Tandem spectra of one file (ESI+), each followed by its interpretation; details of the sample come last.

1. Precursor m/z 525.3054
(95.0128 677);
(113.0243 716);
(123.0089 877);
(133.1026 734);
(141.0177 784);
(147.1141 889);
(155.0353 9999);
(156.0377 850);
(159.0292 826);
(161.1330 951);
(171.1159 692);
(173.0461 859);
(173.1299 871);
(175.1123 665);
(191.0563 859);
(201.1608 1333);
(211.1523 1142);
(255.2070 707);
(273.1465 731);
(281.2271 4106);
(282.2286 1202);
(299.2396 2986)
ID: Ion formula probably C28H45O9+. This ion alone may not settle the call. Eluted at 4.0 min.

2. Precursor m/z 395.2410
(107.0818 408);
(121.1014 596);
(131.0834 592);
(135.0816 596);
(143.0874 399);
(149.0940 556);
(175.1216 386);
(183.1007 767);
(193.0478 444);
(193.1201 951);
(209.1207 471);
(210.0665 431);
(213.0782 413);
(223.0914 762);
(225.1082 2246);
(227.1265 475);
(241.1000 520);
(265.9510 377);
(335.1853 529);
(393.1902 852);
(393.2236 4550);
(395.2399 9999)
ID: Ion formula probably C20H36NaO6+. This scan alone may not settle the call. Eluted at 3.8 min.

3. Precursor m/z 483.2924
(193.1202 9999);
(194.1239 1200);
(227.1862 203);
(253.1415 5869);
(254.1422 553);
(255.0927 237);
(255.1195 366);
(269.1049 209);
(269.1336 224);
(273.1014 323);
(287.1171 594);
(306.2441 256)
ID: Ion formula probably C24H44NaO8+. Eluted at 3.1 min.
Assigned peaks: m/z 253.1415 C12H22NaO4+; m/z 193.1202 C10H18NaO2+

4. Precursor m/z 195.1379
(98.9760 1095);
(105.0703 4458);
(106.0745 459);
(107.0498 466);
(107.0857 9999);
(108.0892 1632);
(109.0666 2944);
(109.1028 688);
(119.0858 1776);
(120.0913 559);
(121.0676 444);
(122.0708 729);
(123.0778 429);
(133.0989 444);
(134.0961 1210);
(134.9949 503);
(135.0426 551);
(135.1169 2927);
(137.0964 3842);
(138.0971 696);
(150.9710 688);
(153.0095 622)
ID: Ion C12H19O2+, likely [M+H]+ of C12H18O2; structure open. Eluted at 3.3 min.
Assigned peaks: m/z 137.0964 C9H13O+ (loss of C3H6O); m/z 135.1169 C10H15+ (loss of C2H4O2); m/z 119.0858 C9H11+ (loss of C3H8O2); m/z 107.0857 C8H11+ (loss of C4H8O2); m/z 107.0498 C7H7O+ (loss of C5H12O); m/z 105.0703 C8H9+ (loss of C4H10O2)
Ranked candidates for C12H18O2 [M+H]+: C=C(C)C1CC=C(C)C(OC(C)=O)C1, p=22%; Myrtenyl acetate, CC(=O)OCC1=CCC2CC1C2(C)C, p=19%; (2,6-dimethyl-6-bicyclo[3.1.1]hept-2-enyl)methyl acetate, CC(=O)OCC1(C)C2CC=C(C)C1C2, p=3%; not listed, p=56%

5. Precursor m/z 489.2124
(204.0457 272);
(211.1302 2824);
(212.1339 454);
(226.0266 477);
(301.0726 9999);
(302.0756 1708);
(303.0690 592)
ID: Not annotated. Eluted at 2.6 min.

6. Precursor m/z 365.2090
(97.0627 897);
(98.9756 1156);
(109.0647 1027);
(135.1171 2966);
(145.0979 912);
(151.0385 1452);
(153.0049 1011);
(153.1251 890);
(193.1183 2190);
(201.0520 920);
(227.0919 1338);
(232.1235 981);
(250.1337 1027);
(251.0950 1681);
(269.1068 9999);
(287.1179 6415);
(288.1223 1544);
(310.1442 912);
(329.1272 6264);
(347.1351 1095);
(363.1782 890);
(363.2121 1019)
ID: Small ions: 151.0385 C8H7O3+, 135.1171 C10H15+, 109.0647 C7H9O+. Eluted at 3.3 min.

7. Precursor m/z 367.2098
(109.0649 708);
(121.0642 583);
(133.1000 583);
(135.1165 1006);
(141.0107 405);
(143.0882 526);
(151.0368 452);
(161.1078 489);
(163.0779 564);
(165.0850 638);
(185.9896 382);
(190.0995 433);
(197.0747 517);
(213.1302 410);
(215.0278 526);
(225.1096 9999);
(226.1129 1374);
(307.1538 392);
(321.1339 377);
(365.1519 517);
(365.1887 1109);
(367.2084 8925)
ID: Small ions: 135.1165 C10H15+, 109.0649 C7H9O+. Eluted at 3.9 min.

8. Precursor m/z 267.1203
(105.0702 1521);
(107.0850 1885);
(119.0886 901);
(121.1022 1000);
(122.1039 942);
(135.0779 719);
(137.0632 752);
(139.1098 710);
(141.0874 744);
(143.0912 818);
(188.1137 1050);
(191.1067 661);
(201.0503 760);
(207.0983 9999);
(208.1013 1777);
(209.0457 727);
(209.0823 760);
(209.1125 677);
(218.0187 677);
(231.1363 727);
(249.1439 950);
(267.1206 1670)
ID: Ion formula probably C12H20NaO5+. Eluted at 3.4 min.
Assigned peaks: m/z 267.1206 C12H20NaO5+ (precursor); m/z 207.0983 C10H16NaO3+ (loss of C2H4O2); m/z 191.1067 C12H15O2+ (loss of H5NaO3); m/z 139.1098 C7H16NaO+; m/z 135.0779 C7H12NaO+; m/z 107.0850 C8H11+; m/z 105.0702 C8H9+

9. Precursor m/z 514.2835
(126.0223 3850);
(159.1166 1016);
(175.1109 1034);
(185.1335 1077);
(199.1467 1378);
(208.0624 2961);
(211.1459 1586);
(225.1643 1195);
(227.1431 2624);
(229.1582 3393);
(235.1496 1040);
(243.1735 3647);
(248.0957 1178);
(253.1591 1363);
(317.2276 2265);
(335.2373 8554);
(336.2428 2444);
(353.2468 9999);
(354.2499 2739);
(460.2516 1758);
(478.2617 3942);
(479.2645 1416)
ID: [M+H]+ of C26H43NO7S; best candidate, uncertain: 7-oxo-taurodeoxycholate, CC(CCC(=O)NCCS(=O)(=O)O)C1CCC2C3C(=O)CC4CC(O)CCC4(C)C3CC(O)C12C. Eluted at 4.0 min.
Assigned peaks: m/z 478.2617 C26H40NO5S+ (loss of 2 H2O); m/z 460.2516 C26H38NO4S+ (loss of 3 H2O); m/z 353.2468 C24H33O2+; m/z 335.2373 C24H31O+; m/z 253.1591 C18H21O+; m/z 248.0957 C10H18NO4S+; m/z 243.1735 C17H23O+; m/z 229.1582 C16H21O+; m/z 227.1431 C16H19O+; m/z 225.1643 C17H21+; m/z 175.1109 C12H15O+; m/z 159.1166 C12H15+; m/z 126.0223 C2H8NO3S+
Ranked candidates for C26H43NO7S [M+H]+: 7-oxo-taurodeoxycholate, CC(CCC(=O)NCCS(=O)(=O)O)C1CCC2C3C(=O)CC4CC(O)CCC4(C)C3CC(O)C12C, p=67%; not listed, p=33%

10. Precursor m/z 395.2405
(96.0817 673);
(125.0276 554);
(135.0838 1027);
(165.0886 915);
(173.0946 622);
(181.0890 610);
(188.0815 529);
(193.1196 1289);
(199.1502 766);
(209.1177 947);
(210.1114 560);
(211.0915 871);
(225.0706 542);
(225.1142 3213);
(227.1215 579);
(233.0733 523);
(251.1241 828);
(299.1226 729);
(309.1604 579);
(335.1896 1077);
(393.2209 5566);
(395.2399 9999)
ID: Ion formula probably C20H36NaO6+. This scan alone may not settle the call. Eluted at 3.8 min.

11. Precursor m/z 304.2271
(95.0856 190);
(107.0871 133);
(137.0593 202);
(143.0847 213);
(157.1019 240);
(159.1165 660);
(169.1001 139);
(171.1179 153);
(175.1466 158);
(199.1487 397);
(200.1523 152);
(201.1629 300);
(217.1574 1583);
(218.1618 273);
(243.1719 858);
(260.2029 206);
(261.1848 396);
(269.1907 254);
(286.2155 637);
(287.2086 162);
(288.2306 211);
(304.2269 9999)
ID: Composition C19H30NO2+; not identified further. Eluted at 3.4 min.
Assigned peaks: m/z 304.2269 C19H30NO2+ (precursor); m/z 286.2155 C19H28NO+ (loss of H2O); m/z 269.1907 C19H25O+ (loss of H2O + NH3); m/z 261.1848 C17H25O2+ (loss of C2H5N); m/z 201.1629 C15H21+; m/z 199.1487 C15H19+; m/z 159.1165 C12H15+; m/z 157.1019 C12H13+; m/z 143.0847 C11H11+; m/z 137.0593 C8H9O2+; m/z 95.0856 C7H11+

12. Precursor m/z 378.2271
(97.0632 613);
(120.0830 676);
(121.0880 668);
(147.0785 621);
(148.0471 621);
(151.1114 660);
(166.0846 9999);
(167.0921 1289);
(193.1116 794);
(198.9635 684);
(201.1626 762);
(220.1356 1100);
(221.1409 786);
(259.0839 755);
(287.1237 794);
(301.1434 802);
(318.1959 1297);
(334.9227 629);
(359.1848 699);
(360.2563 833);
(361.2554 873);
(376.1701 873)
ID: Ion formula probably C21H32NO5+. Eluted at 3.5 min.

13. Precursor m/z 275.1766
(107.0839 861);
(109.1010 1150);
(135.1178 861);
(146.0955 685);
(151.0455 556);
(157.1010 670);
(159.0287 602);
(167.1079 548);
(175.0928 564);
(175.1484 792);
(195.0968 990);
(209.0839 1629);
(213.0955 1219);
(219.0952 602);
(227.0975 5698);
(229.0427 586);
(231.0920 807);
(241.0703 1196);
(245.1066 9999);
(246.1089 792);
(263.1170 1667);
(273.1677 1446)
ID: Small ions: 157.1010 C12H13+, 109.1010 C8H13+. Eluted at 3.1 min.

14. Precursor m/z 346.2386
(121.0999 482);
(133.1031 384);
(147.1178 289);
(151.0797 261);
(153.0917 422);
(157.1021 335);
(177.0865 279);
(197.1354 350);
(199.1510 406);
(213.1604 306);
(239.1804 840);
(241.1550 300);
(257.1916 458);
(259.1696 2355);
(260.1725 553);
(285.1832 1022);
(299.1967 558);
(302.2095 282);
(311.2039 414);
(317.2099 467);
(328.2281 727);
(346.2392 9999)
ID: Mass differences fit H2O to 328.2281. Eluted at 3.4 min.

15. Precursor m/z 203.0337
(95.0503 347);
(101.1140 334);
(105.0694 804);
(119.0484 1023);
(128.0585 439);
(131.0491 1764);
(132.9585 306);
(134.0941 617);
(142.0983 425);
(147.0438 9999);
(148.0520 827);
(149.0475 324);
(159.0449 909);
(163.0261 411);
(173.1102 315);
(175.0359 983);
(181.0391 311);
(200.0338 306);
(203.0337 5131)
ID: Ion C11H7O4+, likely [M+H]+ of C11H6O4; structure open. The call may need more than this one scan. Eluted at 3.8 min.
Assigned peaks: m/z 203.0337 C11H7O4+ (precursor); m/z 159.0449 C10H7O2+ (loss of CO2); m/z 147.0438 C9H7O2+ (loss of C2O2); m/z 131.0491 C9H7O+ (loss of C2O3); m/z 119.0484 C8H7O+ (loss of C3O3)
Ranked candidates for C11H6O4 [M+H]+: Xanthotoxol, O=c1ccc2cc3ccoc3c(O)c2o1, p=23%; Bergaptol, O=c1ccc2c(O)c3ccoc3cc2o1, p=6%; not listed, p=71%

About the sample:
Species named by the depositors: Chordata
Acquired on: maXis
Extract: methanol (100%)
Method: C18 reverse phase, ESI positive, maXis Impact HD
Animal group: amphibian
Material: feces (bile acid extract)
Health: no disease reported
Title: TEST Bile Acids
Keywords: Bile Acids
MassIVE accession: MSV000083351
